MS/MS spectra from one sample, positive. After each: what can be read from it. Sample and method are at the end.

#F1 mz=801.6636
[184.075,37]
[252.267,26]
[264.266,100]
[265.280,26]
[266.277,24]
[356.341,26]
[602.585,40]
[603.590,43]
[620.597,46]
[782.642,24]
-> Unassigned. It comes off at 726 s.

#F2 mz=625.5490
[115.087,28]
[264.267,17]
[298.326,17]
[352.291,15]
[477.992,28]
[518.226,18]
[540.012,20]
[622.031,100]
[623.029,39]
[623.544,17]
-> Best ion formula, uncertain: C37H73N2O5+. A better scan would help confirm this. Some main peaks are unassigned, so the spectrum may be mixed. It comes off at 644 s.

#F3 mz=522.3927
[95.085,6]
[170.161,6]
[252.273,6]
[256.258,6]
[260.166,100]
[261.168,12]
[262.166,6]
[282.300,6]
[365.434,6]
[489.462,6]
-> Tentative formulas, best first: C27H57NO6P+ 0.31. It comes off at 645 s.

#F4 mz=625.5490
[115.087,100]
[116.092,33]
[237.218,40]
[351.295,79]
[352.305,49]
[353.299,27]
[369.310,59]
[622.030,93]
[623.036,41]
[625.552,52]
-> Best ion formula, uncertain: C37H73N2O5+. It comes off at 696 s.

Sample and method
Study organism: Homo sapiens
Acquired on: maXis
Preparation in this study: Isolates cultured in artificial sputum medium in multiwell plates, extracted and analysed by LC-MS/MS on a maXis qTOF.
Medium: artificial sputum medium
Material: culture
Project: CF Strains ASM Media
